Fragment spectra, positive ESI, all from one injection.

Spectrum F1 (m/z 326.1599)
pk 74.024 13 C2H4NO2+
pk 74.097 40 C4H12N+
pk 80.050 10 C5H6N+
pk 88.040 11 C3H6NO2+
pk 95.086 14 C7H11+
pk 105.070 9 C8H9+
pk 119.086 11 C9H11+
pk 123.081 7 C8H11O+
pk 124.076 7 C7H10NO+
pk 133.101 8 C10H13+
pk 140.071 7 C7H10NO2+
pk 147.065 8 C6H11O4+
pk 147.081 12 C10H11O+
pk 147.117 7 C11H15+
pk 152.070 8 C8H10NO2+
pk 175.112 24 C12H15O+
pk 179.107 10 C11H15O2+
pk 202.123 17 C13H16NO+
pk 203.107 29 C13H15O2+
pk 207.138 7 C13H19O2+
pk 208.119 100
pk 220.097 8 C12H14NO3+
pk 220.133 14 C13H18NO2+
pk 230.118 8 C14H16NO2+ loss of C2H8O4
pk 234.112 9 C13H16NO3+ loss of C3H8O3
pk 248.093 8 C13H14NO4+ loss of C3H10O2
pk 248.128 25 C14H18NO3+ loss of C2H6O3
pk 250.130 79 C10H20NO6+ loss of C6H4
pk 262.108 11 C14H16NO4+ loss of C2H8O2
pk 262.143 7 C15H20NO3+ loss of CH2O2 + H2O
pk 266.139 19 C14H20NO4+ loss of C2H4O2
pk 280.142 40
pk 290.104 7
pk 308.114 13
pk 308.154 16
pk 308.187 9
Result: Ion C16H24NO6+, likely [M+H]+ of C16H23NO6; structure open. RT 2.7 min.

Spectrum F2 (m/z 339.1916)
pk 69.034 3 C4H5O+
pk 74.097 7 C4H12N+
pk 95.049 3 C6H7O+
pk 119.086 3 C9H11+
pk 121.065 3 C8H9O+
pk 135.081 3 C9H11O+
pk 138.055 3 C7H8NO2+
pk 147.080 4 C10H11O+
pk 159.080 4 C11H11O+
pk 161.096 3 C11H13O+
pk 163.076 5 C10H11O2+
pk 173.096 5 C12H13O+
pk 177.092 3 C11H13O2+
pk 189.092 5 C12H13O2+
pk 191.071 3 C11H11O3+
pk 201.092 4
pk 205.086 3 C12H13O3+
pk 215.070 3
pk 219.864 3
pk 229.089 4
pk 234.113 4 C13H16NO3+
pk 247.099 3
pk 251.139 52 C13H19N2O3+ loss of C4H8O2
pk 261.120 3
pk 264.148 4
pk 265.154 13
pk 275.095 4
pk 293.107 4
pk 293.149 6
pk 303.128 4
pk 307.129 4
pk 309.145 13 C15H21N2O5+ loss of C2H6
pk 321.102 4
pk 321.144 7
pk 324.168 51 C16H24N2O5+•
pk 339.193 100 precursor
Result: Tentative composition C17H27N2O5+. This scan alone may not settle the call. RT 2.8 min.

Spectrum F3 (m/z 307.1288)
pk 93.070 10 C7H9+
pk 105.070 11 C8H9+
pk 119.086 12 C9H11+
pk 121.065 12 C8H9O+
pk 124.076 11 C7H10NO+
pk 143.086 12 C11H11+
pk 145.101 20 C11H13+
pk 147.080 11 C10H11O+
pk 157.102 14 C12H13+
pk 159.081 18 C11H11O+
pk 161.096 9 C11H13O+
pk 171.080 10 C12H11O+
pk 173.060 11 C11H9O2+
pk 173.096 21 C12H13O+
pk 175.075 13 C11H11O2+
pk 177.091 11 C11H13O2+
pk 187.076 16 C12H11O2+
pk 187.111 10 C13H15O+
pk 201.090 19
pk 215.071 10 C13H11O3+ loss of C2H8N2O2
pk 215.108 13 C14H15O2+ loss of CH4N2O3
pk 229.133 11 C14H17N2O+ loss of CH2O4
pk 234.113 13 C13H16NO3+ loss of C2H3NO2
pk 243.105 15
pk 245.128 15 C14H17N2O2+ loss of CH2O3
pk 247.106 17
pk 247.144 11
pk 261.120 29
pk 262.107 13 C14H16NO4+ loss of CH3NO
pk 275.019 10
pk 275.104 18 C14H15N2O4+ loss of CH4O
pk 275.140 43
pk 289.078 11
pk 289.117 41
pk 289.155 51
pk 307.128 100 precursor
Result: Ion C15H19N2O5+, likely [M+H]+ of C15H18N2O5; structure open. This scan alone may not settle the call. RT 2.7 min.
Candidates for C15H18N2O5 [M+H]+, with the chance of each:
- CC(CC(=O)O)NC(Cc1c[nH]c2ccc(O)cc12)C(=O)O (in silico), p=0.05
- O=C(O)CCC(NCCc1c[nH]c2ccc(O)cc12)C(=O)O (in silico), p=0.04
- CCC(NC(Cc1c[nH]c2ccc(O)cc12)C(=O)O)C(=O)O, p=0.04
- CC(O)C(NC(Cc1c[nH]c2ccccc12)C(=O)O)C(=O)O, p=0.03
- other, p=0.84

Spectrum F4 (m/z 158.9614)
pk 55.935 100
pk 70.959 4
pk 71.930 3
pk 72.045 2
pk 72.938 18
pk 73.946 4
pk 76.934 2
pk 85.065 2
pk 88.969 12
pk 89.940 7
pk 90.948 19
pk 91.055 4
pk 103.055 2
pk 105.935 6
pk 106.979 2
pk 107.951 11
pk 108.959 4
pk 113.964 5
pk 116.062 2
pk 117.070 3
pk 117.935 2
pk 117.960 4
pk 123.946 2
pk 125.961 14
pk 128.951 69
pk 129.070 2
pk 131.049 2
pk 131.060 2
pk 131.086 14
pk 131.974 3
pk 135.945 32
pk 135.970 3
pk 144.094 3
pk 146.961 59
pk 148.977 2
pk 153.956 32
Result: Likely inorganic or metal-containing ion. RT 2.7 min.

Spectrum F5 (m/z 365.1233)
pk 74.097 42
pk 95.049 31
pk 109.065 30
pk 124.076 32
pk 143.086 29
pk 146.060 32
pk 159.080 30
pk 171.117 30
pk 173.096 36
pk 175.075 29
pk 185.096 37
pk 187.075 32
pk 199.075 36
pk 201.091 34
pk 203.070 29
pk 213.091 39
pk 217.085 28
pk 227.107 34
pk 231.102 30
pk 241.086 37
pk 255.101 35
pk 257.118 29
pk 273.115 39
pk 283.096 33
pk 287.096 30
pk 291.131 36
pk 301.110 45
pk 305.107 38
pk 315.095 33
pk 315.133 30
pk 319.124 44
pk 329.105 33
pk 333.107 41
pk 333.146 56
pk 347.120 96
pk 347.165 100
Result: Neutral losses: C6H10O5 to 203.070. By mass alone: 171.117 C13H15+, 143.086 C11H11+, 124.076 C7H10NO+, 109.065 C7H9O+, 95.049 C6H7O+, 74.097 C4H12N+. No formula scored well. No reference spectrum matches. RT 2.7 min.

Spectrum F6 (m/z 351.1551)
pk 74.097 17 C4H12N+
pk 93.070 11 C7H9+
pk 145.101 11 C11H13+
pk 147.080 13 C10H11O+
pk 157.102 13 C12H13+
pk 159.080 11 C11H11O+
pk 159.117 11 C12H15+
pk 161.060 10 C10H9O2+
pk 161.096 11 C11H13O+
pk 171.080 14 C12H11O+
pk 173.096 16 C12H13O+
pk 175.076 13 C11H11O2+
pk 185.096 14 C13H13O+
pk 187.076 12 C12H11O2+
pk 187.112 12 C13H15O+
pk 189.091 12 C12H13O2+
pk 199.112 14 C14H15O+
pk 201.091 13 C13H13O2+
pk 203.107 12 C13H15O2+
pk 213.091 11 C14H13O2+
pk 215.108 13 C14H15O2+
pk 217.086 17 C13H13O3+
pk 231.103 11 C14H15O3+
pk 241.087 12 C15H13O3+
pk 245.082 15 C14H13O4+
pk 259.098 13
pk 287.093 12
pk 287.132 12
pk 291.133 12
pk 305.107 17
pk 305.149 11
pk 319.129 28 C16H19N2O5+ loss of CH4O
pk 333.105 13
pk 333.143 34
pk 333.187 15
pk 351.154 100 precursor
Result: Tentative composition C17H23N2O6+. RT 2.7 min.

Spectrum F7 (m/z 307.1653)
pk 83.050 4 C5H7O+
pk 121.065 4 C8H9O+
pk 124.076 5 C7H10NO+
pk 131.086 4 C10H11+
pk 143.086 6 C11H11+
pk 145.101 4 C11H13+
pk 147.080 5 C10H11O+
pk 149.060 4 C9H9O2+
pk 159.081 6 C11H11O+
pk 159.116 4 C12H15+
pk 161.096 5 C11H13O+
pk 173.096 10 C12H13O+
pk 175.075 5 C11H11O2+
pk 187.075 4 C12H11O2+
pk 187.112 5 C13H15O+
pk 201.055 4
pk 201.089 8
pk 218.118 5 C13H16NO2+ loss of C3H7NO2
pk 218.864 5
pk 219.065 4 C12H11O4+ loss of C4H12N2
pk 229.135 12 C14H17N2O+ loss of C2H6O3
pk 231.029 4
pk 233.128 4
pk 234.113 4 C13H16NO3+ loss of C3H7NO
pk 243.103 6 C15H15O3+ loss of CH8N2O
pk 245.127 4
pk 247.106 6
pk 247.144 5 C14H19N2O2+ loss of C2H4O2
pk 257.127 4
pk 261.118 9
pk 261.159 6
pk 262.107 5 C14H16NO4+ loss of C2H7N
pk 275.138 23
pk 289.116 14
pk 289.154 34 C16H21N2O3+ loss of H2O
pk 307.166 100 precursor
Result: Ion C16H23N2O4+, likely [M+H]+ of C16H22N2O4; structure open. RT 2.7 min.
Candidates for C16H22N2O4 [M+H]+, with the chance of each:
- CC1CC2OC(=O)C3(CCN=N3)C2CC2(C)C(O)C(=O)CC12, p=0.15
- Diatretol, COC1(CC(C)C)NC(=O)C(O)(Cc2ccccc2)NC1=O, p=0.06
- CC12OC3(O)N4CCCN1C(=O)C1(C)C(C)(C4=O)C3(C)C21C, p=0.05
- other, p=0.74

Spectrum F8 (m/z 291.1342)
pk 93.071 9 C7H9+
pk 131.086 8 C10H11+
pk 133.101 7 C10H13+
pk 142.032 8
pk 143.086 8 C11H11+
pk 145.101 8 C11H13+
pk 147.044 6 C9H7O2+
pk 147.081 6 C10H11O+
pk 157.065 7 C11H9O+
pk 157.101 13 C12H13+
pk 159.081 10 C11H11O+
pk 161.095 7
pk 171.081 9 C12H11O+
pk 173.096 9 C12H13O+
pk 175.076 11 C11H11O2+
pk 175.112 8 C12H15O+
pk 185.096 11 C13H13O+
pk 189.092 10 C12H13O2+
pk 199.074 7
pk 203.071 11 C12H11O3+ loss of C3H8N2O
pk 203.107 8 C13H15O2+ loss of C2H4N2O2
pk 217.087 11 C13H13O3+ loss of C2H6N2O
pk 218.149 10
pk 227.107 8
pk 231.065 7 C13H11O4+ loss of C2H8N2
pk 231.107 8
pk 245.082 8 C14H13O4+ loss of CH6N2
pk 245.121 13
pk 246.113 9 C14H16NO3+ loss of CH3NO
pk 247.107 9
pk 259.106 8
pk 263.138 8
pk 273.050 13
pk 273.122 21
pk 273.159 7
pk 291.134 100 precursor
Result: Tentative composition C15H19N2O4+. RT 2.8 min.

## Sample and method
Source given for the study: environmental samples
Acquired on: Q Exactive HF
Preparation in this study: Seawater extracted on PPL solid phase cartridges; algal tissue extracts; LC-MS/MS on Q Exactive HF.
Setting: kelp forest site 1
Water position: Mid_water
Extract: PPL solid phase extraction
Material: seawater dissolved organic matter
Data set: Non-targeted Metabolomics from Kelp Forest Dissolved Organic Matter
